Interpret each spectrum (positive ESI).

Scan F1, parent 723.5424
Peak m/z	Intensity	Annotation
540.474	15	C34H63NNaO2+
664.465	25	C36H68NNaO6P+ loss of C3H9N
723.540	100	C39H77N2NaO6P+ (precursor)
Annotation: Ion C39H77N2NaO6P+, likely [M+Na]+ of C39H77N2O6P; structure open. tR 320 s.

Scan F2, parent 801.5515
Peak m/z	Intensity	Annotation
203.143	8	C14H19O+
219.174	100	C15H23O+
219.792	2
220.029	4
220.144	6	C12H18N3O+
560.275	2
566.360	3
616.339	3
672.401	3
728.465	14	C44H62N3O6+ loss of C4H11N
784.525	43	C48H70N3O6+ loss of NH3
798.987	3
801.552	53	C48H73N4O6+ (precursor)
Annotation: Tentatively Irganox 3114, CC(C)(C)c1cc(Cn2c(=O)n(Cc3cc(C(C)(C)C)c(O)c(C(C)(C)C)c3)c(=O)n(Cc3cc(C(C)(C)C)c(O)c(C(C)(C)C)c3)c2=O)cc(C(C)(C)C)c1O (C48H69N3O6, [M+NH4]+). tR 334 s.
Possible structures for C48H69N3O6 [M+NH4]+ (probability): Irganox 3114, CC(C)(C)c1cc(Cn2c(=O)n(Cc3cc(C(C)(C)C)c(O)c(C(C)(C)C)c3)c(=O)n(Cc3cc(C(C)(C)C)c(O)c(C(C)(C)C)c3)c2=O)cc(C(C)(C)C)c1O, p=66%; not listed, p=34%

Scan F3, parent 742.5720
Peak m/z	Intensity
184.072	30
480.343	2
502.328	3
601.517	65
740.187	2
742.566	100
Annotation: Candidate ion formulas, none certain: C42H81NO7P+ (score 0.65, explains 93%). If right, neutral C42H80NO7P, [M+H]+. Assuming C42H81NO7P+: assigned ions: 601.517 C39H69O4+, 502.328 C26H49NO6P+, 184.072 C5H15NO4P+. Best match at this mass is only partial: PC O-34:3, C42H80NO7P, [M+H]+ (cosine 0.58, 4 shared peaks). tR 386 s.

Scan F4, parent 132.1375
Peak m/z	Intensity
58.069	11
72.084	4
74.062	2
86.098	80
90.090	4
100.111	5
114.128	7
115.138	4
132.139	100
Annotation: Ion formula C7H18NO+; adduct and structure open. This scan alone may not settle the call. tR 416 s.

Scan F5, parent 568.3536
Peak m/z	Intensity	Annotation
327.077	5	C18H16O4P+
383.141	16	C22H24O4P+
439.204	46	C26H32O4P+
495.266	40	C30H40O4P+ loss of C4H11N
551.329	100	C34H48O4P+ loss of NH3
568.351	18	C34H51NO4P+ (precursor)
Annotation: Ion C34H51NO4P+, likely [M+NH4]+ of C34H47O4P; structure open. tR 335 s.
Possible structures for C34H47O4P [M+NH4]+ (probability): bis(2,4-ditert-butylphenyl) phenyl phosphate, CC(C)(C)c1ccc(OP(=O)(Oc2ccccc2)Oc2ccc(C(C)(C)C)cc2C(C)(C)C)c(C(C)(C)C)c1, p=22%; CC(C)(C)c1ccc(OP(=O)(Oc2ccc(C(C)(C)C)cc2)Oc2ccc(C(C)(C)C)cc2C(C)(C)C)cc1 (in silico), p=12%; not listed, p=66%

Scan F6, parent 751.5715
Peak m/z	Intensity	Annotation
568.506	12	C36H67NNaO2+
692.499	21	C38H72NNaO6P+ loss of C3H9N
751.572	100	C41H81N2NaO6P+ (precursor)
Annotation: [M+Na]+ of SM 36:2;O2, C41H81N2O6P. tR 358 s.

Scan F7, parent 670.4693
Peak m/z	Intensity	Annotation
119.086	27	C9H11+
385.296	4	C22H41O5+
519.368	7	C31H51O6+
533.348	5	C31H49O7+
653.440	100	C40H61O7+ loss of NH3
670.468	43	C40H64NO7+ (precursor)
Annotation: Best ion formula, uncertain: C40H64NO7+. This scan alone may not settle the call. tR 320 s.
Possible structures for C40H60O7 [M+NH4]+ (probability): CCCCCCCCCCCCCCCCCC(=O)OCC(O)C1OC(c2ccc(C)cc2)OC2COC(c3ccc(C)cc3)OC21, p=27%; not listed, p=73%

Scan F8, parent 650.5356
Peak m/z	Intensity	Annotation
261.224	2
335.259	3
337.274	5	C21H37O3+
597.490	23	C39H65O4+ loss of 2 H2O + NH3
615.498	100	C39H67O5+ loss of H2O + NH3
633.341	2
650.533	18	C39H72NO6+ (precursor)
Annotation: Ion C39H72NO6+, likely [M+NH4]+ of C39H68O6; structure open. tR 328 s.

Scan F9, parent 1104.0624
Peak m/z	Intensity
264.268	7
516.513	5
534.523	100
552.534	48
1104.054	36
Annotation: Best ion formula, uncertain: C70H139N2O6+. Much of the strong signal is not assigned to this ion. tR 428 s.

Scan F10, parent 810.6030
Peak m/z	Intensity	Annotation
184.073	20	C5H15NO4P+
651.531	2
792.590	72	C46H83NO7P+ loss of H2O
810.599	100	C46H85NO8P+ (precursor)
Annotation: Probably PC 38:4, C46H84NO8P, as [M+H]+. This scan alone may not settle the call. tR 321 s.

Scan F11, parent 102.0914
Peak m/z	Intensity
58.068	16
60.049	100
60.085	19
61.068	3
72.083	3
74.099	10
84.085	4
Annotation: Best ion formula, uncertain: C5H12NO+. Much of the strong signal is not assigned to this ion. tR 311 s.

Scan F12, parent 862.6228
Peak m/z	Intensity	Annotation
264.269	14	C18H34N+
282.281	2
490.495	2
502.498	9	C34H64NO+
520.509	66	C34H66NO2+
538.518	13	C34H68NO3+
682.558	4
804.552	2
844.614	82	C46H86NO12+ loss of H2O
862.625	100	C46H88NO13+ (precursor)
Annotation: Tentatively the lipid Hex2Cer 34:1;O2 (C46H87NO13, [M+H]+). tR 354 s.

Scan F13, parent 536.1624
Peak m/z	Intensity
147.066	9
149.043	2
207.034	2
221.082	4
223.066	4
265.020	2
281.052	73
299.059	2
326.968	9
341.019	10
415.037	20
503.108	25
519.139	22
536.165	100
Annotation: Likely siloxane background ion. tR 411 s.

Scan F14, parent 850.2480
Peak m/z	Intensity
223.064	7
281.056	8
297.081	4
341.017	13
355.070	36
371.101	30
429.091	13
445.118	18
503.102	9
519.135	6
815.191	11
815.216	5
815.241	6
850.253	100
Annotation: Likely siloxane background ion. tR 370 s.

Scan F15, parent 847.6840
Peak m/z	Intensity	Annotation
184.073	10	C5H15NO4P+
760.581	100	C42H83NO8P+ loss of C5H13N
Annotation: Probably PC 39:1, C47H92NO8P, as [M+NH4]+. This scan alone may not settle the call. tR 397 s.

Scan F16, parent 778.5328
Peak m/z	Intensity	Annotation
146.982	1	C2H5NaO4P+
573.488	2
595.471	11
719.464	14	C39H69NaO8P+ loss of C3H9N
778.536	100	C42H78NNaO8P+ (precursor)
Annotation: Best ion formula, uncertain: C42H78NNaO8P+. tR 341 s.

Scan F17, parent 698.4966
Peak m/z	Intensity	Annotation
119.086	18	C9H11+
413.326	3
547.400	4
561.378	2
681.472	100	C42H65O7+ loss of NH3
698.499	49	C42H68NO7+ (precursor)
Annotation: Best ion formula, uncertain: C42H68NO7+. tR 365 s.
Possible structures for C42H64O7 [M+NH4]+ (probability): CCCCCCCCCCCCCCCCCC(=O)OCC(O)C1OC(c2ccc(C)c(C)c2)OC2COC(c3ccc(C)c(C)c3)OC21, p=14%; not listed, p=86%

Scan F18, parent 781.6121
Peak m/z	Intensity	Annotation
598.553	13
722.546	24	C40H78NNaO6P+ loss of C3H9N
762.599	1
781.620	100	C43H87N2NaO6P+ (precursor)
Annotation: Tentatively the lipid SM 38:1;O2 (C43H87N2O6P, [M+Na]+). tR 424 s.

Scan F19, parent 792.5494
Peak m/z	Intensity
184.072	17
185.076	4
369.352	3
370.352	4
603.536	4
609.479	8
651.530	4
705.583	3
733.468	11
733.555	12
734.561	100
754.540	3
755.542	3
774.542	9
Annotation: Best ion formula, uncertain: C45H79NO8P+. tR 359 s.

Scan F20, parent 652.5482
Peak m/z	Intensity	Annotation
243.212	3
261.222	8	C18H29O+
317.247	3
335.258	10	C21H35O3+
339.290	17	C21H39O3+
599.505	61	C39H67O4+ loss of 2 H2O + NH3
617.515	100	C39H69O5+ loss of H2O + NH3
652.551	18	C39H74NO6+ (precursor)
Annotation: Best ion formula, uncertain: C39H74NO6+. tR 355 s.

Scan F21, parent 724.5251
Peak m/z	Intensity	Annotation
203.180	5	C15H23+
266.283	4	C18H36N+
269.227	4	C20H29+
279.268	5	C19H35O+
330.279	2
361.273	87	C23H37O3+
364.261	60	C18H39NO4P+
438.298	3
484.281	10	C25H43NO6P+
583.508	36	C39H67O3+
706.516	5	C41H73NO6P+ loss of H2O
724.525	100	C41H75NO7P+ (precursor)
Annotation: Tentatively the lipid PE O-36:5 (C41H74NO7P, [M+H]+). tR 396 s.

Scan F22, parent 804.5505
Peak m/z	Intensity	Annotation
146.982	1	C2H5NaO4P+
184.073	1
599.503	3
621.484	12
745.477	16	C41H71NaO8P+ loss of C3H9N
801.967	1
804.548	100	C44H80NNaO8P+ (precursor)
Annotation: Ion C44H80NNaO8P+, likely [M+Na]+ of C44H80NO8P; structure open. tR 353 s.

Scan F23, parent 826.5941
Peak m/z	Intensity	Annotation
184.074	16	C5H15NO4P+
808.586	100	C46H83NO8P+ loss of H2O
826.596	49	C46H85NO9P+ (precursor)
Annotation: Ion C46H85NO9P+, likely [M+H]+ of C46H84NO9P; structure open. This scan alone may not settle the call. tR 312 s.

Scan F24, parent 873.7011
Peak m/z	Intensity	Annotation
184.073	9	C5H15NO4P+
786.598	100	C44H85NO8P+ loss of C5H13N
815.629	13	C45H88N2O8P+ loss of C4H10
Annotation: Ion C49H98N2O8P+, likely [M+NH4]+ of C49H94NO8P; structure open. Likely class: Glycerophospholipids. tR 413 s.

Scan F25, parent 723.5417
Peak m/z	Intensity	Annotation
146.982	1
540.475	19
664.467	33	C36H68NNaO6P+ loss of C3H9N
721.225	1
723.539	100	C39H77N2NaO6P+ (precursor)
Annotation: Tentatively the lipid SM 34:2;O2 (C39H77N2O6P, [M+Na]+). tR 311 s.

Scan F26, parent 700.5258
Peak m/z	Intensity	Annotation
266.284	3
279.268	4	C19H35O+
337.273	86	C21H37O3+
364.261	45	C18H39NO4P+
438.298	2
460.281	7	C23H43NO6P+
559.507	26	C37H67O3+
682.515	3
700.524	100	C39H75NO7P+ (precursor)
Annotation: Tentatively the lipid PE O-34:3 (C39H74NO7P, [M+H]+). tR 399 s.

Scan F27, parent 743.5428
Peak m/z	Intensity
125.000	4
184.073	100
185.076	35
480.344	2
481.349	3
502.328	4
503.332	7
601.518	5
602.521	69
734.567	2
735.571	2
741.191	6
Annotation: Best ion formula, uncertain: C41H77NO8P+. What was isolated is the M+1 isotope of that ion. tR 389 s.

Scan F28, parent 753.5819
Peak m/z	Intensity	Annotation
570.520	14
694.511	24	C38H74NNaO6P+ loss of C3H9N
734.572	1
742.578	1
753.586	100	C41H83N2NaO6P+ (precursor)
Annotation: Probably SM 36:1;O2, C41H83N2O6P, as [M+Na]+. tR 389 s.

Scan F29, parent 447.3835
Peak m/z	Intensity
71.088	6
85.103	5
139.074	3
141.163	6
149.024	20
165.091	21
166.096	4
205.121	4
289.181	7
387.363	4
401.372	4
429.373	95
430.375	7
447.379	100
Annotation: Neutral losses: H2O to 429.373. Candidate ion formulas, none certain: C29H51O3+ (score 0.93, explains 54%). If right, neutral C29H50O3, [M+H]+. Assuming C29H51O3+: main product ions: 429.373 C29H49O2+, 205.121 C13H17O2+, 165.091 C10H13O2+, 141.163 C10H21+. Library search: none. tR 327 s.

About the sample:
Run type: pooled QC
Project: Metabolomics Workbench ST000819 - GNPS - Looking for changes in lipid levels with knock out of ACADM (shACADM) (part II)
